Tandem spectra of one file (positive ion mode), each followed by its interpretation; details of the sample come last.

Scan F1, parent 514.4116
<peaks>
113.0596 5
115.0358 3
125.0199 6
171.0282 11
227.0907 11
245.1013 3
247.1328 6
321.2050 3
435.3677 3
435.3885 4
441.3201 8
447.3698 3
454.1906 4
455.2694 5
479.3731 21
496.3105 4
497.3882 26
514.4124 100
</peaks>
Likely formula C29H52O6 ([M+NH4]+, ion C29H56NO6+). A better scan would help confirm this. Elutes at 163 s.
Peaks:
m/z 113.0596 C6H9O2+
m/z 171.0282 C7H7O5+
m/z 227.0907 C11H15O5+
m/z 245.1013 C11H17O6+
m/z 247.1328 C15H19O3+
m/z 435.3677 C24H51O6+ loss of C5H5N
m/z 441.3201 C25H45O6+ loss of C4H11N
m/z 479.3731 C29H51O5+ loss of H2O + NH3
m/z 514.4124 C29H56NO6+ precursor

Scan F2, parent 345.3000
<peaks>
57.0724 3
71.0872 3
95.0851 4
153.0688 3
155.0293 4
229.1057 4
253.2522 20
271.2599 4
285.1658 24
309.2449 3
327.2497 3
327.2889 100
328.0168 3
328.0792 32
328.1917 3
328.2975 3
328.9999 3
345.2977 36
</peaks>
Tentatively the lipid MG 17:0 (C20H40O4, [M+H]+). A better scan would help confirm this. Elutes at 195 s.
Peaks:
m/z 95.0851 C7H11+
m/z 253.2522 C17H33O+ loss of C3H8O3
m/z 327.2889 C20H39O3+ loss of H2O
m/z 345.2977 C20H41O4+ precursor

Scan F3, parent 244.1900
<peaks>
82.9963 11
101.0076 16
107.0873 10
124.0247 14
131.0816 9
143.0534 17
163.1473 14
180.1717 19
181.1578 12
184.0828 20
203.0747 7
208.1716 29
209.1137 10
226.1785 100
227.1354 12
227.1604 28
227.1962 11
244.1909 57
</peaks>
Composition C13H26NO3+; not identified further. A better scan would help confirm this. Elutes at 180 s.

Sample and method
Source: Mus musculus
Study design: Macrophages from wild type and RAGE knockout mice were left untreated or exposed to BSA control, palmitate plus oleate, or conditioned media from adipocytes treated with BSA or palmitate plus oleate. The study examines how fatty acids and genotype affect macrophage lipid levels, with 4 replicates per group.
Material: macrophages
Genotype: RAGE knockout
Treatment: BSA (control)
Method: QTOF positive mode
Dataset: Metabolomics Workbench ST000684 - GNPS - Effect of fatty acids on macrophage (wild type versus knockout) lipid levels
